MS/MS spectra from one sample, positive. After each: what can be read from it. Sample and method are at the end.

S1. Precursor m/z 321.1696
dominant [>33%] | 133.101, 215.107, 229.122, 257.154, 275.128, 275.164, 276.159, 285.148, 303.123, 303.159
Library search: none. Formula: undetermined. Precursor loses H2O to 303.159, 2 H2O to 285.148, C2H6O to 275.128, CH2O2 + H2O to 257.154. By mass alone: 133.101 C10H13+. Elutes at 6.0 min.

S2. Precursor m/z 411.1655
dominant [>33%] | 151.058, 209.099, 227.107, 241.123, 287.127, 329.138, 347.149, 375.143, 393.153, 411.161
Tentative composition C20H27O9+. Estimated probability 0.64. Elutes at 5.6 min.
Peaks:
- 411.161 C20H27O9+ precursor
- 375.143 C20H23O7+ (2 H2O lost)
- 347.149 C19H23O6+ (CH2O2 + H2O lost)
- 329.138 C19H21O5+ (CH6O4 lost)
- 287.127 C17H19O4+
- 241.123 C16H17O2+
- 227.107 C15H15O2+

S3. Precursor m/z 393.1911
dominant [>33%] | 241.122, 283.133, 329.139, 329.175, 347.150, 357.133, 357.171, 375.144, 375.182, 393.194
Likely formula C21H28O7 ([M+H]+, ion C21H29O7+). Estimated probability 0.86. Elutes at 5.9 min.
Peaks:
- 393.194 C21H29O7+ precursor
- 375.182 C21H27O6+ (H2O lost)
- 357.171 C21H25O5+ (2 H2O lost)
- 347.150 C19H23O6+ (C2H6O lost)
- 329.175 C20H25O4+ (CH2O2 + H2O lost)
- 329.139 C19H21O5+ (C2H8O2 lost)
- 283.133 C18H19O3+
- 241.122 C16H17O2+

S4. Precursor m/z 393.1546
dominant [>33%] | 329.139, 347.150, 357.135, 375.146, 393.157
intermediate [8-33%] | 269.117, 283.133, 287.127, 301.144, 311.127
Ion formula C20H25O8+; adduct and structure open. Estimated probability 1.00. Elutes at 4.9 min.
Peaks:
- 393.157 C20H25O8+ precursor
- 357.135 C20H21O6+ (2 H2O lost)
- 347.150 C19H23O6+ (CH2O2 lost)
- 329.139 C19H21O5+ (CH2O2 + H2O lost)
- 311.127 C19H19O4+ (CH6O4 lost)
- 301.144 C18H21O4+ (C2H4O4 lost)
- 287.127 C17H19O4+
- 283.133 C18H19O3+
- 269.117 C17H17O3+

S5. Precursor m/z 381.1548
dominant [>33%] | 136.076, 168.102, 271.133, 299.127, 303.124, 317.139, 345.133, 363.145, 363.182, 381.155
Likely formula C19H24O8 ([M+H]+, ion C19H25O8+). Estimated probability 0.90. Elutes at 5.8 min.
Peaks:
- 381.155 C19H25O8+ precursor
- 363.145 C19H23O7+ (H2O lost)
- 345.133 C19H21O6+ (2 H2O lost)
- 317.139 C18H21O5+ (CH2O2 + H2O lost)
- 303.124 C17H19O5+ (C2H6O3 lost)
- 299.127 C18H19O4+ (CH6O4 lost)
- 271.133 C17H19O3+

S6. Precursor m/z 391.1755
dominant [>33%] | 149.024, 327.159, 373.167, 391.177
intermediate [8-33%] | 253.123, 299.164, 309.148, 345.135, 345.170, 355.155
Likely formula C21H26O7 ([M+H]+, ion C21H27O7+). Estimated probability 0.87. Elutes at 5.8 min.
Peaks:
- 391.177 C21H27O7+ precursor
- 355.155 C21H23O5+ (2 H2O lost)
- 345.170 C20H25O5+ (CH2O2 lost)
- 345.135 C19H21O6+ (C2H6O lost)
- 327.159 C20H23O4+ (CH2O2 + H2O lost)
- 309.148 C20H21O3+ (CH6O4 lost)
- 299.164 C19H23O3+ (C2H4O4 lost)
- 253.123 C17H17O2+
- 149.024 C8H5O3+

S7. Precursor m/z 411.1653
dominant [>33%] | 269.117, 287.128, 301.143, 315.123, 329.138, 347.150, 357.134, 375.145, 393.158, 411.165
[M+H]+ of C20H26O9; a weak lead is Bruceine D, CC1=CC(=O)C(O)C2(C)C1CC1OC(=O)C(O)C3(O)C4(C)OCC13C2C(O)C4O or something close to it. Estimated probability 0.69. Elutes at 4.9 min.
Peaks:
- 411.165 C20H27O9+ precursor
- 375.145 C20H23O7+ (2 H2O lost)
- 357.134 C20H21O6+ (3 H2O lost)
- 347.150 C19H23O6+ (CH2O2 + H2O lost)
- 329.138 C19H21O5+ (CH6O4 lost)
- 315.123 C18H19O5+ (C2H8O4 lost)
- 301.143 C18H21O4+
- 287.128 C17H19O4+
- 269.117 C17H17O3+

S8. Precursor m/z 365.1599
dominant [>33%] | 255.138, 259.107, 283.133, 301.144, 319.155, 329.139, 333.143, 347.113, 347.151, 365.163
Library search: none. Formula: undetermined. Precursor loses H2O to 347.151, 2 H2O to 329.139, CH2O2 to 319.155, CH2O2 + H2O to 301.144. Elutes at 5.2 min.

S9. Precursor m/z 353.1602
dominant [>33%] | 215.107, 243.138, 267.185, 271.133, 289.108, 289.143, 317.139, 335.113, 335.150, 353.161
Likely formula C18H24O7 ([M+H]+, ion C18H25O7+). Estimated probability 0.95. Elutes at 4.9 min.
Peaks:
- 353.161 C18H25O7+ precursor
- 335.150 C18H23O6+ (H2O lost)
- 317.139 C18H21O5+ (2 H2O lost)
- 289.143 C17H21O4+ (CH2O2 + H2O lost)
- 289.108 C16H17O5+ (C2H8O2 lost)
- 271.133 C17H19O3+ (CH6O4 lost)
- 243.138 C16H19O2+
- 215.107 C14H15O2+

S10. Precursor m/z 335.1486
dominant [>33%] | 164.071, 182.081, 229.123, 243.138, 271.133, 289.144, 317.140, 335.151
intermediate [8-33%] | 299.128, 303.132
Likely formula C18H22O6 ([M+H]+, ion C18H23O6+). Estimated probability 0.74. Elutes at 5.5 min.
Peaks:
- 335.151 C18H23O6+ precursor
- 317.140 C18H21O5+ (H2O lost)
- 299.128 C18H19O4+ (2 H2O lost)
- 289.144 C17H21O4+ (CH2O2 lost)
- 271.133 C17H19O3+ (CH2O2 + H2O lost)
- 243.138 C16H19O2+ (C2H4O4 lost)
- 229.123 C15H17O2+

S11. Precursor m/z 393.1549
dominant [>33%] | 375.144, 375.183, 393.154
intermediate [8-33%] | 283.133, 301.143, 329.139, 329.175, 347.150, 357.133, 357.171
Likely formula C20H24O8 ([M+H]+, ion C20H25O8+). Estimated probability 0.88. Elutes at 6.0 min.
Peaks:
- 393.154 C20H25O8+ precursor
- 375.144 C20H23O7+ (H2O lost)
- 357.133 C20H21O6+ (2 H2O lost)
- 347.150 C19H23O6+ (CH2O2 lost)
- 329.139 C19H21O5+ (CH2O2 + H2O lost)
- 301.143 C18H21O4+ (C2H4O4 lost)
- 283.133 C18H19O3+

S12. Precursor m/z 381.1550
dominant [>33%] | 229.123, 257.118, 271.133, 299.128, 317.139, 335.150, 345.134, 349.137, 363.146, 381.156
Likely formula C19H24O8 ([M+H]+, ion C19H25O8+). Estimated probability 0.96. Elutes at 5.2 min.
Peaks:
- 381.156 C19H25O8+ precursor
- 345.134 C19H21O6+ (2 H2O lost)
- 335.150 C18H23O6+ (CH2O2 lost)
- 317.139 C18H21O5+ (CH2O2 + H2O lost)
- 299.128 C18H19O4+ (CH6O4 lost)
- 271.133 C17H19O3+
- 257.118 C16H17O3+
- 229.123 C15H17O2+

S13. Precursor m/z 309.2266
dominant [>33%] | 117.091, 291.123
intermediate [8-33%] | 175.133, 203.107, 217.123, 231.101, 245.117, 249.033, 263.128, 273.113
Likely formula C15H32O6 ([M+H]+, ion C15H33O6+). Much of the strong signal is not assigned to this ion. Elutes at 5.5 min.

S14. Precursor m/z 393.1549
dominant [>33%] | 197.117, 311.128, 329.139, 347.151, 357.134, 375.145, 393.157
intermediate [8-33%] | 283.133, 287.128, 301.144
Likely formula C20H24O8 ([M+H]+, ion C20H25O8+). Estimated probability 0.86. Elutes at 5.0 min.
Peaks:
- 393.157 C20H25O8+ precursor
- 375.145 C20H23O7+ (H2O lost)
- 357.134 C20H21O6+ (2 H2O lost)
- 329.139 C19H21O5+ (CH2O2 + H2O lost)
- 311.128 C19H19O4+ (CH6O4 lost)
- 301.144 C18H21O4+ (C2H4O4 lost)
- 287.128 C17H19O4+
- 283.133 C18H19O3+
- 197.117 C11H17O3+

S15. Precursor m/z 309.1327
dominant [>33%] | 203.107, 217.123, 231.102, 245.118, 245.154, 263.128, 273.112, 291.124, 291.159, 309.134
Likely formula C16H20O6 ([M+H]+, ion C16H21O6+). Estimated probability 0.93. Elutes at 5.6 min.
Peaks:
- 309.134 C16H21O6+ precursor
- 291.124 C16H19O5+ (H2O lost)
- 273.112 C16H17O4+ (2 H2O lost)
- 263.128 C15H19O4+ (CH2O2 lost)
- 245.118 C15H17O3+ (CH2O2 + H2O lost)
- 231.102 C14H15O3+ (C2H6O3 lost)
- 217.123 C14H17O2+ (C2H4O4 lost)
- 203.107 C13H15O2+

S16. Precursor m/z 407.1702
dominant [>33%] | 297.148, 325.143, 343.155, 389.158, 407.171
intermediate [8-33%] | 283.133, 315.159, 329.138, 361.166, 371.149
Likely formula C21H26O8 ([M+H]+, ion C21H27O8+). Estimated probability 0.84. Elutes at 5.8 min.
Peaks:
- 407.171 C21H27O8+ precursor
- 371.149 C21H23O6+ (2 H2O lost)
- 361.166 C20H25O6+ (CH2O2 lost)
- 343.155 C20H23O5+ (CH2O2 + H2O lost)
- 329.138 C19H21O5+ (C2H6O3 lost)
- 325.143 C20H21O4+ (CH6O4 lost)
- 315.159 C19H23O4+ (C2H4O4 lost)
- 297.148 C19H21O3+
- 283.133 C18H19O3+

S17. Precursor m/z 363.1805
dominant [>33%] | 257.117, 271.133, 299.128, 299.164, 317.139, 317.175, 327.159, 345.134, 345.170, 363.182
Likely formula C20H26O6 ([M+H]+, ion C20H27O6+). Estimated probability 0.90. Elutes at 5.9 min.
Peaks:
- 363.182 C20H27O6+ precursor
- 345.170 C20H25O5+ (H2O lost)
- 327.159 C20H23O4+ (2 H2O lost)
- 317.175 C19H25O4+ (CH2O2 lost)
- 317.139 C18H21O5+ (C2H6O lost)
- 299.164 C19H23O3+ (CH2O2 + H2O lost)
- 299.128 C18H19O4+ (C2H8O2 lost)
- 271.133 C17H19O3+ (C3H8O3 lost)
- 257.117 C16H17O3+

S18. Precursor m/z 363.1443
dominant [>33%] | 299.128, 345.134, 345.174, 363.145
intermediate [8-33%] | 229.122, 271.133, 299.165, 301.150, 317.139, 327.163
Likely formula C19H22O7 ([M+H]+, ion C19H23O7+). Estimated probability 0.88. Elutes at 5.3 min.
Peaks:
- 363.145 C19H23O7+ precursor
- 345.134 C19H21O6+ (H2O lost)
- 317.139 C18H21O5+ (CH2O2 lost)
- 299.128 C18H19O4+ (CH2O2 + H2O lost)
- 271.133 C17H19O3+ (C2H4O4 lost)
- 229.122 C15H17O2+

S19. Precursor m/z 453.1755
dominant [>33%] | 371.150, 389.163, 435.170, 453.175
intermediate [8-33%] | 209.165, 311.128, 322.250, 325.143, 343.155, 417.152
Likely formula C22H28O10 ([M+H]+, ion C22H29O10+). Estimated probability 0.91. Elutes at 5.1 min.
Peaks:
- 453.175 C22H29O10+ precursor
- 371.150 C21H23O6+ (CH6O4 lost)
- 343.155 C20H23O5+
- 325.143 C20H21O4+
- 311.128 C19H19O4+

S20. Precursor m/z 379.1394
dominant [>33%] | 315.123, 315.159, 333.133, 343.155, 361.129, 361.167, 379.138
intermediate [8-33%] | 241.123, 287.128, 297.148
Ion formula C19H23O8+; adduct and structure open. Estimated probability 0.98. Elutes at 5.3 min.
Peaks:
- 379.138 C19H23O8+ precursor
- 361.129 C19H21O7+ (H2O lost)
- 333.133 C18H21O6+ (CH2O2 lost)
- 315.123 C18H19O5+ (CH2O2 + H2O lost)
- 287.128 C17H19O4+ (C2H4O4 lost)
- 241.123 C16H17O2+

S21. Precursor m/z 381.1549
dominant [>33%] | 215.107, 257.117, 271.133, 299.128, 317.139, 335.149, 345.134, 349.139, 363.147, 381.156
Likely formula C19H24O8 ([M+H]+, ion C19H25O8+). Estimated probability 0.95. Elutes at 5.0 min.
Peaks:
- 381.156 C19H25O8+ precursor
- 345.134 C19H21O6+ (2 H2O lost)
- 335.149 C18H23O6+ (CH2O2 lost)
- 317.139 C18H21O5+ (CH2O2 + H2O lost)
- 299.128 C18H19O4+ (CH6O4 lost)
- 271.133 C17H19O3+
- 257.117 C16H17O3+
- 215.107 C14H15O2+

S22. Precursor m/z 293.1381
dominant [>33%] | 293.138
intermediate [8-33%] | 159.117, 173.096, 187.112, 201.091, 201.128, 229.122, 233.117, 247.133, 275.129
Ion formula C16H21O5+; adduct and structure open. Estimated probability 1.00. Elutes at 5.9 min.
Peaks:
- 293.138 C16H21O5+ precursor
- 247.133 C15H19O3+ (CH2O2 lost)
- 233.117 C14H17O3+ (C2H4O2 lost)
- 229.122 C15H17O2+ (CH2O2 + H2O lost)
- 201.128 C14H17O+ (C2H4O4 lost)
- 201.091 C13H13O2+ (C3H8O3 lost)
- 187.112 C13H15O+
- 173.096 C12H13O+
- 159.117 C12H15+

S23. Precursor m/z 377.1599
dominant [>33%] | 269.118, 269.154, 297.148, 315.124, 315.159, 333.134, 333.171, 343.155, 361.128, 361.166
Ion formula C20H25O7+; adduct and structure open. Estimated probability 0.96. Elutes at 5.6 min.
Peaks:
- 361.128 C19H21O7+ (CH4 lost)
- 333.171 C19H25O5+ (CO2 lost)
- 333.134 C18H21O6+ (C2H4O lost)
- 315.159 C19H23O4+ (CH2O3 lost)
- 315.124 C18H19O5+ (C2H6O2 lost)
- 297.148 C19H21O3+ (CH4O4 lost)
- 269.154 C18H21O2+
- 269.118 C17H17O3+

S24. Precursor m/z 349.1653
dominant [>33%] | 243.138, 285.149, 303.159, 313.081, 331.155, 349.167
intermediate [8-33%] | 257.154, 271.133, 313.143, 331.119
Likely formula C19H24O6 ([M+H]+, ion C19H25O6+). Estimated probability 0.89. Elutes at 5.8 min.
Peaks:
- 349.167 C19H25O6+ precursor
- 331.155 C19H23O5+ (H2O lost)
- 313.143 C19H21O4+ (2 H2O lost)
- 303.159 C18H23O4+ (CH2O2 lost)
- 285.149 C18H21O3+ (CH2O2 + H2O lost)
- 271.133 C17H19O3+ (C2H6O3 lost)
- 257.154 C17H21O2+ (C2H4O4 lost)
- 243.138 C16H19O2+

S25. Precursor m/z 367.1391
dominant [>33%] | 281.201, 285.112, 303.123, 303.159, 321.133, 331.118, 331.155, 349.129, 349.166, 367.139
Likely formula C18H22O8 ([M+H]+, ion C18H23O8+). Estimated probability 0.87. Elutes at 5.1 min.
Peaks:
- 367.139 C18H23O8+ precursor
- 349.129 C18H21O7+ (H2O lost)
- 331.118 C18H19O6+ (2 H2O lost)
- 321.133 C17H21O6+ (CH2O2 lost)
- 303.123 C17H19O5+ (CH2O2 + H2O lost)
- 285.112 C17H17O4+ (CH6O4 lost)

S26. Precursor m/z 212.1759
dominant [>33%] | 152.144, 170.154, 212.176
Likely formula C11H21N3O ([M+H]+, ion C11H22N3O+). Estimated probability 0.82. Elutes at 5.5 min.
Peaks:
- 212.176 C11H22N3O+ precursor
- 170.154 C10H20NO+ (CH2N2 lost)
- 152.144 C10H18N+ (CH4N2O lost)

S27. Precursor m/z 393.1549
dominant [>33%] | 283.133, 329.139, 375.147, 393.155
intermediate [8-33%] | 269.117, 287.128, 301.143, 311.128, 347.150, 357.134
Ion formula C20H25O8+; adduct and structure open. Estimated probability 1.00. Elutes at 5.2 min.
Peaks:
- 393.155 C20H25O8+ precursor
- 357.134 C20H21O6+ (2 H2O lost)
- 347.150 C19H23O6+ (CH2O2 lost)
- 329.139 C19H21O5+ (CH2O2 + H2O lost)
- 311.128 C19H19O4+ (CH6O4 lost)
- 301.143 C18H21O4+ (C2H4O4 lost)
- 287.128 C17H19O4+
- 283.133 C18H19O3+
- 269.117 C17H17O3+

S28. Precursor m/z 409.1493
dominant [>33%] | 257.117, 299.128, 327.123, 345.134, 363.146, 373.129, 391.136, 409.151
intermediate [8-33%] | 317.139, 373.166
[M+H]+ of C20H24O9; a weak lead is Eurycomanone, C=C1C(O)C2(O)OCC34C(CC5C(C)=CC(=O)C(O)C5(C)C23)OC(=O)C(O)C14O or something close to it. Estimated probability 0.56. Elutes at 4.9 min.
Structure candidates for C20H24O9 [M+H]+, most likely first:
- Eurycomanone, C=C1C(O)C2(O)OCC34C(CC5C(C)=CC(=O)C(O)C5(C)C23)OC(=O)C(O)C14O (0.19)
- CC1C(=O)OC2C(O)C34C5CC(C(C)(C)C)C36CC(=O)OC6OC4(C(=O)O5)C12O (0.09)
- CC1=CC(=O)C(O)C2(C)C1CC1OC(=O)C(O)C3(O)C(C)C4(O)C(=O)OCC13C42 (0.07)
- something else (0.65)
Peaks:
- 409.151 C20H25O9+ precursor
- 373.129 C20H21O7+ (2 H2O lost)
- 363.146 C19H23O7+ (CH2O2 lost)
- 345.134 C19H21O6+ (CH2O2 + H2O lost)
- 327.123 C19H19O5+ (CH6O4 lost)
- 317.139 C18H21O5+ (C2H4O4 lost)
- 299.128 C18H19O4+
- 257.117 C16H17O3+

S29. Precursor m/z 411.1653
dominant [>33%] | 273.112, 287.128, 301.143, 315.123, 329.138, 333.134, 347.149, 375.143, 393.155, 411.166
[M+H]+ of C20H26O9; a weak lead is Bruceine D, CC1=CC(=O)C(O)C2(C)C1CC1OC(=O)C(O)C3(O)C4(C)OCC13C2C(O)C4O or something close to it. Estimated probability 0.68. Elutes at 5.4 min.
Peaks:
- 411.166 C20H27O9+ precursor
- 393.155 C20H25O8+ (H2O lost)
- 375.143 C20H23O7+ (2 H2O lost)
- 347.149 C19H23O6+ (CH2O2 + H2O lost)
- 333.134 C18H21O6+ (C2H6O3 lost)
- 329.138 C19H21O5+ (CH6O4 lost)
- 315.123 C18H19O5+ (C2H8O4 lost)
- 301.143 C18H21O4+
- 287.128 C17H19O4+
- 273.112 C16H17O4+

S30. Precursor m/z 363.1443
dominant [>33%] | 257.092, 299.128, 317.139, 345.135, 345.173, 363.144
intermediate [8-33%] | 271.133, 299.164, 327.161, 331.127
Likely formula C19H22O7 ([M+H]+, ion C19H23O7+). Estimated probability 0.87. Elutes at 5.4 min.
Peaks:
- 363.144 C19H23O7+ precursor
- 345.135 C19H21O6+ (H2O lost)
- 317.139 C18H21O5+ (CH2O2 lost)
- 299.128 C18H19O4+ (CH2O2 + H2O lost)
- 271.133 C17H19O3+ (C2H4O4 lost)

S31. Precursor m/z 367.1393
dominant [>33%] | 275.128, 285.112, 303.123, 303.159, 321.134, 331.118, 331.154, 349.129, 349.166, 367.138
Likely formula C18H22O8 ([M+H]+, ion C18H23O8+). Estimated probability 0.89. Elutes at 5.2 min.
Peaks:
- 367.138 C18H23O8+ precursor
- 349.129 C18H21O7+ (H2O lost)
- 331.118 C18H19O6+ (2 H2O lost)
- 321.134 C17H21O6+ (CH2O2 lost)
- 303.123 C17H19O5+ (CH2O2 + H2O lost)
- 285.112 C17H17O4+ (CH6O4 lost)
- 275.128 C16H19O4+ (C2H4O4 lost)

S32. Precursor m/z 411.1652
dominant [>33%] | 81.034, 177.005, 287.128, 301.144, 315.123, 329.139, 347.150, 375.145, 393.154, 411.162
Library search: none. Formula: undetermined. Precursor loses H2O to 393.154, 2 H2O to 375.145, CH2O2 + H2O to 347.150. By mass alone: 81.034 C5H5O+. Elutes at 5.3 min.

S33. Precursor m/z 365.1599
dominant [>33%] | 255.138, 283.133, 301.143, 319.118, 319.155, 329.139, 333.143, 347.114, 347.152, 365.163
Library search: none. Formula: undetermined. Precursor loses 2 H2O to 329.139, CH2O2 to 319.155, C2H6O to 319.118, CH2O2 + H2O to 301.143. Elutes at 5.0 min.

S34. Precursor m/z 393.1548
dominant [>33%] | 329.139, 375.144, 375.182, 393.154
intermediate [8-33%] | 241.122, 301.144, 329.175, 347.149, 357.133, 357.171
Likely formula C20H24O8 ([M+H]+, ion C20H25O8+). Estimated probability 0.89. Elutes at 5.9 min.
Peaks:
- 393.154 C20H25O8+ precursor
- 375.144 C20H23O7+ (H2O lost)
- 357.133 C20H21O6+ (2 H2O lost)
- 347.149 C19H23O6+ (CH2O2 lost)
- 329.139 C19H21O5+ (CH2O2 + H2O lost)
- 301.144 C18H21O4+ (C2H4O4 lost)
- 241.122 C16H17O2+

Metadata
Source given for the study: environmental samples
Mass spectrometer: Q-Exactive
Preparation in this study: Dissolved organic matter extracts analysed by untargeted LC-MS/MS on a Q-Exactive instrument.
Method: Q-Exactive LC-MS/MS
Material: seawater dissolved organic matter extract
Study: DOM Scripps Pier - 02162016
